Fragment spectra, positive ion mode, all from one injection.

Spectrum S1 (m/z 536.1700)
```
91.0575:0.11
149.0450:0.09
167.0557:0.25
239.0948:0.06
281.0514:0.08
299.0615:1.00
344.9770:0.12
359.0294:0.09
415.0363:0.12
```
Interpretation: Reads as siloxane background ion. Retention time: 6.7 min.

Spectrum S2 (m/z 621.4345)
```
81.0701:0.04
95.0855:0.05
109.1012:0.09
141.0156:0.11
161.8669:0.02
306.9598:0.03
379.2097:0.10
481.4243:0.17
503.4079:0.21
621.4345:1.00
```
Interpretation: Peaks explained: 379.2097 C19H32NaO6+, 141.0156 C4H6NaO4+, 109.1012 C8H13+. Ion formula probably C34H62NaO8+. Retention time: 6.6 min.

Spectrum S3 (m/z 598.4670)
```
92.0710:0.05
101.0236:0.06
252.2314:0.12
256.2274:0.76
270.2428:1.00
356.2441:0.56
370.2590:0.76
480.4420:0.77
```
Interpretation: Ranked ion formulas (unconfirmed): C34H64NO7+ (score 0.55, explains 83%). Under C34H64NO7+: fragment formulas: 480.4420 C30H58NO3+, 270.2428 C16H32NO2+, 256.2274 C15H30NO2+. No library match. Retention time: 6.2 min.

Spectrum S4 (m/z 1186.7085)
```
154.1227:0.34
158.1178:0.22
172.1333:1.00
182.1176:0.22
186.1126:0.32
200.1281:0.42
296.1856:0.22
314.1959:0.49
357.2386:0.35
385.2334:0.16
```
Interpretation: By mass alone: 172.1333 C9H18NO2+, 158.1178 C8H16NO2+, 154.1227 C9H16NO+. No formula scored well. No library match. Retention time: 5.9 min.

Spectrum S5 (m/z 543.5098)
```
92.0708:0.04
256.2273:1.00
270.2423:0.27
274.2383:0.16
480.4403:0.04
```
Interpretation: Peaks explained: 480.4403 C30H58NO3+, 274.2383 C15H32NO3+, 270.2423 C16H32NO2+, 256.2273 C15H30NO2+, 92.0708 C3H10NO2+. C32H67N2O4+; most likely C32H63NO4 as [M+NH4]+. No structure assigned. Retention time: 6.4 min.

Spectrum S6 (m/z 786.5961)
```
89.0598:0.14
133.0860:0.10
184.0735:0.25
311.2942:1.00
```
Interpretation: [M+NH4]+ of C40H80O13; a weak lead is CCCCCCCCCCCCCCCCCC(=O)OCCOCCOCCOCCOCCOCCOCCOCCOCCOCCOCCO or something close to it. Retention time: 5.9 min.
Chance of each structure for C40H80O13 [M+NH4]+: CCCCCCCCCCCCCCCCCC(=O)OCCOCCOCCOCCOCCOCCOCCOCCOCCOCCOCCO: 0.65; none of these: 0.35

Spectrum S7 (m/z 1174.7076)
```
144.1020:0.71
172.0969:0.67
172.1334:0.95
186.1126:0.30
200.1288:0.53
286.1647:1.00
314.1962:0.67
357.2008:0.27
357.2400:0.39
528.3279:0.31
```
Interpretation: By mass alone: 172.1334 C9H18NO2+, 172.0969 C8H14NO3+, 144.1020 C7H14NO2+. No formula scored well. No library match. Retention time: 5.6 min.

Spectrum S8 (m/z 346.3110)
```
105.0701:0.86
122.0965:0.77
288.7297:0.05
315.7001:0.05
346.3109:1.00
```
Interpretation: Main product ions: 122.0965 C8H12N+, 105.0701 C8H9+. [M+H]+ of C23H39NO; a weak lead is N-(2-phenylethyl)pentadecanamide, CCCCCCCCCCCCCCC(=O)NCCc1ccccc1 or something close to it. Class: Fatty Acyls. Retention time: 5.8 min.
Chance of each structure for C23H39NO [M+H]+: N-(2-phenylethyl)pentadecanamide, CCCCCCCCCCCCCCC(=O)NCCc1ccccc1: 0.56; none of these: 0.44

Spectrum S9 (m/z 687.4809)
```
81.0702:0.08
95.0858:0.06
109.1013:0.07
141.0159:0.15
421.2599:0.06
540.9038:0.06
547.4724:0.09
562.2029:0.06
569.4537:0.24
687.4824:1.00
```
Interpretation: Fragment formulas: 569.4537 C35H62NaO4+, 141.0159 C4H6NaO4+, 81.0702 C6H9+. Ion formula probably C39H68NaO8+. Retention time: 6.9 min.

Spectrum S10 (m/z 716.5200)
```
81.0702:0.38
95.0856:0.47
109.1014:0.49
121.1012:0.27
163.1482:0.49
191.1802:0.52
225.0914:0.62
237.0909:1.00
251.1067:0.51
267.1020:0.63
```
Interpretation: By mass alone: 163.1482 C12H19+, 121.1012 C9H13+, 109.1014 C8H13+, 95.0856 C7H11+, 81.0702 C6H9+. No formula scored well. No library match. Retention time: 6.4 min.

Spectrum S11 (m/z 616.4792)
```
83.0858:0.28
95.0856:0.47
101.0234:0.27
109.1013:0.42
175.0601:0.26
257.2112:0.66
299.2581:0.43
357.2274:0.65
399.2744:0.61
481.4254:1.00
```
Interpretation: Peaks explained: 481.4254 C30H57O4+, 357.2274 C19H33O6+, 257.2112 C15H29O3+. Ion formula probably C34H66NO8+. Retention time: 6.6 min.

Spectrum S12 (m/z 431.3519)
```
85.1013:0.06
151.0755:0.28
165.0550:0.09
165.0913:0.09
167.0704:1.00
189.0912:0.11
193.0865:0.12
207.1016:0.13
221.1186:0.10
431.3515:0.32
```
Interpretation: Fragment formulas: 207.1016 C12H15O3+, 167.0704 C9H11O3+, 151.0755 C9H11O2+. C28H47O3+; most likely C28H46O3 as [M+H]+. No structure assigned. Retention time: 6.0 min.
Chance of each structure for C28H46O3 [M+H]+: CC(=CCC1=C(O)C(C)=C(C)C(=O)C1=O)CCCC(C)CCCC(C)CCCC(C)C: 0.25; CC1=C(C)C2=C(CCC(C)(CCCC(C)CCCC(C)CCCC(C)C)O2)C(=O)C1=O: 0.19; 2-hexadecyl-2,7,8-trimethyl-3,4-dihydrochromene-5,6-dione, CCCCCCCCCCCCCCCCC1(C)CCC2=C(O1)C(C)=C(C)C(=O)C2=O: 0.03; none of these: 0.53

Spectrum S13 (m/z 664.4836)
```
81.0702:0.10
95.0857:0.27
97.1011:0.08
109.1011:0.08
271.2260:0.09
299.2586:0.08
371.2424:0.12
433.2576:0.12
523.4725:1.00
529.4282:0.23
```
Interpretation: Ranked ion formulas (unconfirmed): C35H72NO6P2+ (score 0.63, explains 89%). Under C35H72NO6P2+: peaks explained: 271.2260 C16H31O3+, 95.0857 C7H11+, 81.0702 C6H9+. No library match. Retention time: 6.3 min.

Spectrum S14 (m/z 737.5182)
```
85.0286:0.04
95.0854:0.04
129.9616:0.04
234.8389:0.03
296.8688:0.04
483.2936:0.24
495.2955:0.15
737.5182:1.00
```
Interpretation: By mass alone: 95.0854 C7H11+, 85.0286 C4H5O2+. No formula scored well. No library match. Retention time: 6.7 min.

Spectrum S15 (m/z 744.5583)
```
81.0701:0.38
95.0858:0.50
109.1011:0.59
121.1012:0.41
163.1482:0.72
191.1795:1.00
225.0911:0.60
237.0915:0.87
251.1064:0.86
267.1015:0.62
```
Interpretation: By mass alone: 163.1482 C12H19+, 121.1012 C9H13+, 109.1011 C8H13+, 95.0858 C7H11+, 81.0701 C6H9+. Ranked ion formulas (unconfirmed): C48H74NO5+ (score 0.27, explains 100%). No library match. Retention time: 6.4 min.

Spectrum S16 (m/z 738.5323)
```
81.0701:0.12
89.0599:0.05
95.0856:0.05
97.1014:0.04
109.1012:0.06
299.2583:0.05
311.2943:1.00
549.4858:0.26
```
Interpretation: By mass alone: 109.1012 C8H13+, 95.0856 C7H11+, 81.0701 C6H9+. No formula scored well. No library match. Retention time: 5.9 min.

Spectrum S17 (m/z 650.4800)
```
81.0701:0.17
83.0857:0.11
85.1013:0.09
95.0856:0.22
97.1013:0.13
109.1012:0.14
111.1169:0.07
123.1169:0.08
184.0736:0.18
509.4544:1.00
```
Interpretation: Ion formula C34H69NO8P+; adduct and structure open. Retention time: 5.5 min.

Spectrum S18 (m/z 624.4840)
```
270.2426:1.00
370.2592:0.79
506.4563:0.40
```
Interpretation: Assigned ions: 370.2592 C20H36NO5+, 270.2426 C16H32NO2+. C36H66NO7+; most likely C36H65NO7 as [M+H]+. No structure assigned. Retention time: 6.2 min.

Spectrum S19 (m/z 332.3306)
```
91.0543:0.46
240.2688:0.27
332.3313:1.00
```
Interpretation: Fragment formulas: 240.2688 C16H34N+, 91.0543 C7H7+. [M]+ of C23H42N; a weak lead is Benzyl-dimethyl-tetradecylammonium, CCCCCCCCCCCCCC[N+](C)(C)Cc1ccccc1 or something close to it. Class: Benzene and substituted derivatives. Retention time: 6.8 min.
Chance of each structure: Benzyl-dimethyl-tetradecylammonium, CCCCCCCCCCCCCC[N+](C)(C)Cc1ccccc1 as [M]+: 0.65; Piptamine(antibiotic), CCCCCCCCCCCCCCCN(C)Cc1ccccc1 as [M+H]+: 0.04; N-benzylhexadecan-1-amine, CCCCCCCCCCCCCCCCNCc1ccccc1 as [M+H]+: 0.03; none of these: 0.28

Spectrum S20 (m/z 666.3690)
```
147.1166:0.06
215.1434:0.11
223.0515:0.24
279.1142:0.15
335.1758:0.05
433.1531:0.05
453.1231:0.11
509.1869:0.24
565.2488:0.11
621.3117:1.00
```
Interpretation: Losses from the precursor: C2H7N to 621.3117. By mass alone: 147.1166 C11H15+. No formula scored well. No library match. Retention time: 5.9 min.

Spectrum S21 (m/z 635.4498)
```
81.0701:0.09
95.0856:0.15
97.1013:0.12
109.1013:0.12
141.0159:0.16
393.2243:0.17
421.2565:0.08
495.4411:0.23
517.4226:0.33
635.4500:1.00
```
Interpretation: Main product ions: 517.4226 C31H58NaO4+, 495.4411 C31H59O4+, 393.2243 C20H34NaO6+. Ion formula probably C35H64NaO8+. Retention time: 6.8 min.

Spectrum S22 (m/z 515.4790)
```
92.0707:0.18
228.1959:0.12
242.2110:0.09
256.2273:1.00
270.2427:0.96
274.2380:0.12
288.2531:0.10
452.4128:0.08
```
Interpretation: Assigned ions: 274.2380 C15H32NO3+, 270.2427 C16H32NO2+, 256.2273 C15H30NO2+, 92.0707 C3H10NO2+. C30H63N2O4+; most likely C30H59NO4 as [M+NH4]+. No structure assigned. Retention time: 6.1 min.

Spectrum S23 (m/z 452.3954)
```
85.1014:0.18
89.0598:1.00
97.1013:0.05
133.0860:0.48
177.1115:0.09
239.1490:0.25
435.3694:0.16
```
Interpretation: Losses from the precursor: NH3 to 435.3694. Fragments: 435.3694 C24H51O6+, 239.1490 C10H23O6+, 97.1013 C7H13+, 85.1014 C6H13+. Likely CCCCCCCCCCCCCCOCCOCCOCCOCCOCCO or a close isomer (C24H50O6, [M+NH4]+). Class: Organooxygen compounds. Retention time: 5.7 min.
Chance of each structure for C24H50O6 [M+NH4]+: CCCCCCCCCCCCCCOCCOCCOCCOCCOCCO: 0.73; none of these: 0.27

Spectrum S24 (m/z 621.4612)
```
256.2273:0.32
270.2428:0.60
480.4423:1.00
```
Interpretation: Losses from the precursor: C2H8NO4P to 480.4423. Ranked ion formulas (unconfirmed): C32H66N2O7P+ (score 0.16, explains 97%). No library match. Retention time: 5.5 min.

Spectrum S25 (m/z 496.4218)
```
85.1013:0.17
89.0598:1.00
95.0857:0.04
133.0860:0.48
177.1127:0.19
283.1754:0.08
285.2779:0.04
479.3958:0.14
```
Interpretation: Losses from the precursor: NH3 to 479.3958. Fragment formulas: 479.3958 C26H55O7+, 283.1754 C12H27O7+, 95.0857 C7H11+, 85.1013 C6H13+. [M+NH4]+ of C26H54O7; a weak lead is 3,6,9,12,15,18-Hexaoxadotriacontan-1-ol, CCCCCCCCCCCCCCOCCOCCOCCOCCOCCOCCO or something close to it. Class: Organooxygen compounds. Retention time: 5.7 min.
Chance of each structure for C26H54O7 [M+NH4]+: 3,6,9,12,15,18-Hexaoxadotriacontan-1-ol, CCCCCCCCCCCCCCOCCOCCOCCOCCOCCOCCO: 0.56; none of these: 0.44

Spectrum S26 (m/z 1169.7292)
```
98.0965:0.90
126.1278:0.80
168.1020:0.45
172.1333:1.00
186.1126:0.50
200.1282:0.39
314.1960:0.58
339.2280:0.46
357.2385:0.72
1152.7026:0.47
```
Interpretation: Losses from the precursor: NH3 to 1152.7026. By mass alone: 172.1333 C9H18NO2+, 126.1278 C8H16N+, 98.0965 C6H12N+. No formula scored well. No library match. Retention time: 6.0 min.

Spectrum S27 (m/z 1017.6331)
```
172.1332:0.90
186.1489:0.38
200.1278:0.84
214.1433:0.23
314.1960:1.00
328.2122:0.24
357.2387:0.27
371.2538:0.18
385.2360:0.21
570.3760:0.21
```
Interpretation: By mass alone: 172.1332 C9H18NO2+. No formula scored well. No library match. Retention time: 5.6 min.

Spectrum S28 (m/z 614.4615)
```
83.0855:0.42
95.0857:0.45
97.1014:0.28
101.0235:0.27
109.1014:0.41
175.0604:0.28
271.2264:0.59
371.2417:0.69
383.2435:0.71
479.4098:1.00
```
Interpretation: By mass alone: 109.1014 C8H13+, 101.0235 C4H5O3+, 97.1014 C7H13+, 95.0857 C7H11+, 83.0855 C6H11+. Ranked ion formulas (unconfirmed): C34H64NO8+ (score 0.29, explains 92%). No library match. Retention time: 6.3 min.

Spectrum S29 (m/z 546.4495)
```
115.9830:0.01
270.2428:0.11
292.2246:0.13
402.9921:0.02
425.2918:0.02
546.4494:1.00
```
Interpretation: Ion formula probably C32H61NNaO4+. Another ion of the same compound would help confirm this. Retention time: 6.5 min.

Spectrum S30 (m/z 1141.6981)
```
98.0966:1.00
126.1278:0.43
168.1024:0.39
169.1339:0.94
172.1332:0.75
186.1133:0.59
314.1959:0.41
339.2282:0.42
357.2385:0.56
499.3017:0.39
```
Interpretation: By mass alone: 172.1332 C9H18NO2+, 169.1339 C9H17N2O+, 168.1024 C9H14NO2+, 126.1278 C8H16N+, 98.0966 C6H12N+. No formula scored well. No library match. Retention time: 6.0 min.

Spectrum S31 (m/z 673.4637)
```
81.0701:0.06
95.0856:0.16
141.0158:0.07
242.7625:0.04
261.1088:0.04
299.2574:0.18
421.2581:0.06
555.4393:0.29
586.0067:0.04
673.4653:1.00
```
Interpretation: Peaks explained: 299.2574 C18H35O3+, 141.0158 C4H6NaO4+, 95.0856 C7H11+, 81.0701 C6H9+. C38H66NaO8+; most likely C38H66O8 as [M+Na]+. No structure assigned. Retention time: 6.8 min.

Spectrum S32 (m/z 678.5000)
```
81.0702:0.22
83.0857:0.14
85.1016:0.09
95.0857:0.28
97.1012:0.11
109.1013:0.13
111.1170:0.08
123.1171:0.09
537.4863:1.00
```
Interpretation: By mass alone: 109.1013 C8H13+, 97.1012 C7H13+, 95.0857 C7H11+, 83.0857 C6H11+, 81.0702 C6H9+. No formula scored well. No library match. Retention time: 5.5 min.

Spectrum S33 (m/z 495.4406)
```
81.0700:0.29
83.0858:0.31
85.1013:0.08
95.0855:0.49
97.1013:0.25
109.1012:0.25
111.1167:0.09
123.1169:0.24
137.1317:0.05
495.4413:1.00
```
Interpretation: Assigned ions: 109.1012 C8H13+, 95.0855 C7H11+, 83.0858 C6H11+, 81.0700 C6H9+. Ion formula probably C31H59O4+. Possibly formed in the source. Retention time: 7.0 min.

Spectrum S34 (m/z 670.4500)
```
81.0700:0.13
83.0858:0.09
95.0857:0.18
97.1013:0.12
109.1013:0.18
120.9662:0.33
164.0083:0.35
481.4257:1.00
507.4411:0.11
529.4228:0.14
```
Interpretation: By mass alone: 109.1013 C8H13+, 97.1013 C7H13+, 95.0857 C7H11+, 83.0858 C6H11+, 81.0700 C6H9+. No formula scored well. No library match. Retention time: 5.5 min.

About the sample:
Species: Bacillus cereus
MS platform: Q Exactive
Preparation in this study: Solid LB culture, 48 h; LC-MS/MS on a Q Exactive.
Strain: AH187
Time: 48 h
Genotype: tasA mutant
Medium: LB agar
Title: Baccereus
Tags: Bacillus cereus mutants
